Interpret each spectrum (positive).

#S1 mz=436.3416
> 40 %: 103.0615 / 149.0234 [C8H5O3+] | 10–40 %: 60.0560 / 71.0857 [C5H11+] / 167.0343 [C8H7O4+] | ≤ 10 %: 57.0702 [C4H9+] / 86.0351 / 100.1119 / 150.0264 / 209.0440 / 239.0221 / 283.0130 / 372.0398
ID: Ion formula C26H46NO4+; adduct and structure open. A better scan would help confirm this. Estimated probability 0.93. Retention time: 1.7 min.

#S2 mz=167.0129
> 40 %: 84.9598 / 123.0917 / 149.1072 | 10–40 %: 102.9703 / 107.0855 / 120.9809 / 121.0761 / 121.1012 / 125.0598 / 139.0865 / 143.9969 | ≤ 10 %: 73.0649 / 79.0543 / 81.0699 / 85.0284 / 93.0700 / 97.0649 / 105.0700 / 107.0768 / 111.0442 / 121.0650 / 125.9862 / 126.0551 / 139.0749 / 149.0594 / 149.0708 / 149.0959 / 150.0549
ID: Likely inorganic or metal-containing ion. A better scan would help confirm this. Estimated probability 0.78. Retention time: 1.7 min.

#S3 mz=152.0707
> 40 %: 110.0601 [C6H8NO+] | 10–40 %: 152.0704 [C8H10NO2+ (precursor)] | ≤ 10 %: 67.0544 / 79.0543 / 81.0699 / 83.0492 / 88.0232 / 93.0699 / 107.0493 / 107.0856 / 111.0441 [C6H7O2+] / 111.0634 / 111.0804 / 125.0597 / 125.0709 / 125.0961 / 135.0804 / 135.0916
ID: [M+H]+ of C8H9NO2; best candidate, uncertain: Acetaminophen, CC(=O)Nc1ccc(O)cc1. Estimated probability 0.51. Retention time: 1.7 min.
Chance of each structure for C8H9NO2 [M+H]+: Acetaminophen, CC(=O)Nc1ccc(O)cc1 51% | 3-Acetamidophenol, CC(=O)Nc1cccc(O)c1 13% | N-(6-oxocyclohexa-1,4-dien-1-yl)acetamide, CC(=O)NC1=CCC=CC1=O 3% | something else 33%

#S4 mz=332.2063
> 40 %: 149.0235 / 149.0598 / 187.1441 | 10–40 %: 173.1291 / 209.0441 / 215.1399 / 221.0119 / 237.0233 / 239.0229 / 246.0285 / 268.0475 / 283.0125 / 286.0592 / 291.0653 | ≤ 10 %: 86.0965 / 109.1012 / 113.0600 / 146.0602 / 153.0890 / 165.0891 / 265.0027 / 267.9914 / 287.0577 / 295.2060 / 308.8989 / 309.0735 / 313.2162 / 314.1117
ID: Ion formula probably C16H30NO6+. A better scan would help confirm this. Much of the strong signal is not assigned to this ion. Retention time: 1.7 min.

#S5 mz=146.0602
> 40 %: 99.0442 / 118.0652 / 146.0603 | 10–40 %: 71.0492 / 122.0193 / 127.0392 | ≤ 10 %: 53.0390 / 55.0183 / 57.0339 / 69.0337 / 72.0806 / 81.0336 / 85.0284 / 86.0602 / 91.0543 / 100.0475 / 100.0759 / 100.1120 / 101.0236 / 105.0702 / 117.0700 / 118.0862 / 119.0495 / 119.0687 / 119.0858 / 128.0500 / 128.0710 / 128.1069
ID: Ion formula probably C9H8NO+. Retention time: 1.7 min.

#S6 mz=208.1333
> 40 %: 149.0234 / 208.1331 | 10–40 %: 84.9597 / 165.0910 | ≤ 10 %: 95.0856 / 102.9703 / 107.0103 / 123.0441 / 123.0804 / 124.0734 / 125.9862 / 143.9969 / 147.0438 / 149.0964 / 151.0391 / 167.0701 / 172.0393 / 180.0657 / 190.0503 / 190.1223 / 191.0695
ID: Ion formula C12H18NO2+; adduct and structure open. A better scan would help confirm this. Retention time: 1.7 min.

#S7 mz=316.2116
> 40 %: 102.0914 [C5H12NO+] / 316.2116 [C16H30NO5+ (precursor)] | 10–40 %: 123.1169 [C9H15+] / 287.0349 / 299.0348 | ≤ 10 %: 62.0603 [C2H8NO+] / 81.0699 [C6H9+] / 84.0809 / 103.0947 / 115.0390 [C5H7O3+] / 118.0651 [C8H8N+] / 128.1070 / 130.0652 [C9H8N+] / 176.0927 / 178.0419 / 184.1699 / 190.0864 / 216.1231 [C10H18NO4+] / 245.0243 / 257.0244 / 269.0241
ID: [M+H]+ of C16H29NO5; a weak lead is COC(=O)CCC(=O)OCCN1C(C)(C)CC(O)CC1(C)C or something close to it. Estimated probability 0.51. Retention time: 1.7 min.
Chance of each structure for C16H29NO5 [M+H]+: COC(=O)CCC(=O)OCCN1C(C)(C)CC(O)CC1(C)C 12% | C=C(CC(=O)OC)OOCCN1C(C)(C)CC(O)CC1(C)C 3% | something else 85%

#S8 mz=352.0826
> 40 %: 287.0349 [C12H13Cl2N2O2+] / 299.0348 [C13H13Cl2N2O2+] | 10–40 %: 257.0243 [C11H11Cl2N2O+] / 317.0453 [C13H15Cl2N2O3+] | ≤ 10 %: 118.0650 / 130.0651 [C9H8N+] / 148.0758 / 172.0756 / 178.0417 [C10H9ClN+] / 190.0864 [C11H12NO2+] / 220.0520 / 245.0245 [C10H11Cl2N2O+] / 258.0063 / 269.0242 [C12H11Cl2N2O+] / 281.0243 / 288.0380 / 300.0379 / 335.0555
ID: [M+NH4]+ of C13H16Cl2N2O4; best candidate, uncertain: CC(=O)Nc1ccc(C(O)C(CO)NC(=O)C(Cl)Cl)cc1. Class: Benzene and substituted derivatives. Estimated probability 0.67. Retention time: 1.7 min.
Chance of each structure for C13H16Cl2N2O4 [M+NH4]+: CC(=O)Nc1ccc(C(O)C(CO)NC(=O)C(Cl)Cl)cc1 67% | CC(=O)Nc1cccc(C(O)C(CO)NC(=O)C(Cl)Cl)c1 (in silico) 3% | something else 30%

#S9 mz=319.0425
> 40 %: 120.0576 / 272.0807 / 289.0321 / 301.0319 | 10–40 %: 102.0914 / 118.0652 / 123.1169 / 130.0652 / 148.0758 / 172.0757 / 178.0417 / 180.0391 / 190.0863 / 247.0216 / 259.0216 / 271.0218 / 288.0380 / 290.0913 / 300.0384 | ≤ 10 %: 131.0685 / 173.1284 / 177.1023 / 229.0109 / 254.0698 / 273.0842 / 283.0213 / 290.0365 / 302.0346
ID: Likely metal adduct ion. Estimated probability 0.62. Retention time: 1.8 min.

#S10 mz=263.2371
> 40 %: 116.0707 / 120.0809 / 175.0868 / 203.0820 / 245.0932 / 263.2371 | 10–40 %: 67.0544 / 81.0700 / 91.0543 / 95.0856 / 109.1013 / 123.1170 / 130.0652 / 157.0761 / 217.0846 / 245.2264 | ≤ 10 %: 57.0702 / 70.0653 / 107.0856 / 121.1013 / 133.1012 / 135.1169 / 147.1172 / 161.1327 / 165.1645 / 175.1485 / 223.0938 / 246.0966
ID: Losses from the precursor: H2O to 245.2264. By mass alone: 161.1327 C12H17+, 147.1172 C11H15+, 135.1169 C10H15+, 133.1012 C10H13+, 123.1170 C9H15+, 121.1013 C9H13+, 109.1013 C8H13+, 107.0856 C8H11+, 95.0856 C7H11+, 91.0543 C7H7+, 81.0700 C6H9+, 67.0544 C5H7+, 57.0702 C4H9+. Commonly read as 91.0543 (benzyl or tropylium), though other structures fit. No confident formula. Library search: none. Retention time: 1.8 min.

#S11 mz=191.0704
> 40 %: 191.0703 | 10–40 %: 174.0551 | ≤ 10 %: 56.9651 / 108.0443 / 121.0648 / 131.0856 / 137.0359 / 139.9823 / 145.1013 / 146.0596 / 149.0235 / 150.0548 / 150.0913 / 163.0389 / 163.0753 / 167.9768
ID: Ion formula probably C11H11O3+. A better scan would help confirm this. Retention time: 1.8 min.

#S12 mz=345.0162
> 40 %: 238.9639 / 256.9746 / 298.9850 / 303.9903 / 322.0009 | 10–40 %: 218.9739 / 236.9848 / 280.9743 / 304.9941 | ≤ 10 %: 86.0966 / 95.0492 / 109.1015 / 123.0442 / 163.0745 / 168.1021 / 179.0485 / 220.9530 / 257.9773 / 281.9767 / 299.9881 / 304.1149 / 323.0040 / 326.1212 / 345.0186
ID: Likely inorganic or metal-containing ion. Estimated probability 0.80. Retention time: 1.8 min.

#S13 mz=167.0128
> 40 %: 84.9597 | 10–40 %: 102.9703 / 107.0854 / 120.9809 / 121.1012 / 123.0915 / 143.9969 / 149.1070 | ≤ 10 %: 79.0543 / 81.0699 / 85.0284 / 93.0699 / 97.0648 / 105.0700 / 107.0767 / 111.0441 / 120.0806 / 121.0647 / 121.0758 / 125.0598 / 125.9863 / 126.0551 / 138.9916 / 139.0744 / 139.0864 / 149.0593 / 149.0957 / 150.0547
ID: Likely calcium adduct ion: CaC5H7N2O2+. A better scan would help confirm this. Estimated probability 0.87. Retention time: 1.9 min.

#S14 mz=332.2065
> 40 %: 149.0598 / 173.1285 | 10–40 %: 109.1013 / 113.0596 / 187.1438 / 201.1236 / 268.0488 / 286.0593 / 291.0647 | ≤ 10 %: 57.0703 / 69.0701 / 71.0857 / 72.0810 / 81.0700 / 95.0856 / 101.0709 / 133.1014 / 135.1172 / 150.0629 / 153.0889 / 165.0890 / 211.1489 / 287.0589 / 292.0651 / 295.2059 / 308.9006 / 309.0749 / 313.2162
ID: Ion formula probably C16H30NO6+. A better scan would help confirm this. Retention time: 1.9 min.

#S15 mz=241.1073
> 40 %: 135.0805 [C9H11O+] / 163.0753 [C10H11O2+] / 195.1016 [C11H15O3+] / 199.1159 | 10–40 %: 107.0856 [C8H11+] / 137.0961 [C9H13O+] / 149.0961 [C10H13O+] / 153.0549 [C8H9O3+] / 153.0910 [C9H13O2+] / 154.0948 / 165.0909 [C10H13O2+] / 167.1067 [C10H15O2+] / 181.0857 [C10H13O3+] / 193.0862 [C11H13O3+] / 198.1126 / 200.1177 / 241.1038 | ≤ 10 %: 55.0181 [C3H3O+] / 93.0700 [C7H9+] / 111.0442 [C6H7O2+] / 139.0390 [C7H7O3+] / 142.0498 / 145.0648 [C10H9O+] / 147.0807 [C10H11O+] / 177.0908 [C11H13O2+] / 180.1018 / 182.0902 / 223.0934
ID: Ion C12H17O5+, likely [M+H]+ of C12H16O5; structure open. Estimated probability 0.89. Retention time: 1.9 min.

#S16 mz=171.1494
> 40 %: 89.0709 [C3H9N2O+] / 171.1492 [C9H19N2O+ (precursor)] | 10–40 %: 72.0444 [C3H6NO+] / 83.0855 [C6H11+] / 130.9665 / 148.0185 / 148.9770 | ≤ 10 %: 55.0545 [C4H7+] / 57.0702 [C4H9+] / 69.0700 [C5H9+] / 81.0699 [C6H9+] / 88.9527 / 97.0075 / 102.0187 / 107.0856 [C8H11+] / 109.1012 [C8H13+] / 111.0441 / 111.0804 [C7H11O+] / 125.0598 / 125.0961 [C8H13O+] / 125.9612 / 126.0914 [C7H12NO+] / 130.0081 / 130.0865 / 139.0729 / 153.0005 / 153.0549 / 153.0910
ID: [M+H]+ of C9H18N2O; a weak lead is 3-Cyclohexyl-1,1-dimethylurea, CN(C)C(=O)NC1CCCCC1 or something close to it. Estimated probability 0.55. Retention time: 1.9 min.
Chance of each structure for C9H18N2O [M+H]+: 3-Cyclohexyl-1,1-dimethylurea, CN(C)C(=O)NC1CCCCC1 47% | something else 53%

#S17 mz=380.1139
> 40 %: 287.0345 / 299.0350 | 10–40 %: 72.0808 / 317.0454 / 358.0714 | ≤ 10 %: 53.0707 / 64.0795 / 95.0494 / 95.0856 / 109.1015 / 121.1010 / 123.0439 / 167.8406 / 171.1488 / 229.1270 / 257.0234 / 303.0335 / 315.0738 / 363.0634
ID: By mass alone: 123.0439 C7H7O2+, 121.1010 C9H13+, 109.1015 C8H13+, 95.0856 C7H11+, 95.0494 C6H7O+, 72.0808 C4H10N+. Tentative formulas, best first: C21H18NO6+, score 0.16. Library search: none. Retention time: 1.9 min.

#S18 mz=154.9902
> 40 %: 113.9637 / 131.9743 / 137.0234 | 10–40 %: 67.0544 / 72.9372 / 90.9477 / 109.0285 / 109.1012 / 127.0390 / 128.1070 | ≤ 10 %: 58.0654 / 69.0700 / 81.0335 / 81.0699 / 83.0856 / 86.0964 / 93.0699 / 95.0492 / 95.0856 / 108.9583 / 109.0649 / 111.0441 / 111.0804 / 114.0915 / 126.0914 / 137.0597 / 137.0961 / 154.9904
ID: Likely iron adduct ion: FeC4H7N2O+. Estimated probability 0.93. Retention time: 1.9 min.

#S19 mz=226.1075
> 40 %: 184.0967 [C9H14NO3+] / 208.1333 / 226.1075 [C11H16NO4+ (precursor)] | 10–40 %: 55.0546 [C4H7+] / 95.0855 [C7H11+] / 101.0598 [C5H9O2+] / 110.0602 [C6H8NO+] / 126.0550 [C6H8NO2+] / 139.0753 [C8H11O2+] / 151.0729 / 165.0895 / 167.0701 [C9H11O3+] / 167.1065 [C10H15O2+] / 172.0391 / 208.0602 | ≤ 10 %: 83.0492 [C5H7O+] / 86.0964 [C5H12N+] / 90.9767 / 97.0649 [C6H9O+] / 123.0440 [C7H7O2+] / 161.9695 / 162.0072 / 180.1013 [C10H14NO2+] / 185.1002 / 190.0495 / 207.1131 / 208.0975 [C11H14NO3+] / 209.1172
ID: Ion C11H16NO4+, likely [M+H]+ of C11H15NO4; structure open. Estimated probability 0.83. Retention time: 1.9 min.

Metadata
Organism or sample type: Alternaria
Instrument: Q Exactive
Material: fungal culture extract
Extract: ethyl acetate
Method: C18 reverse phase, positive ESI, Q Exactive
Time: 3 weeks
Data set: Chemical and Genetic Fungal Diversity
MassIVE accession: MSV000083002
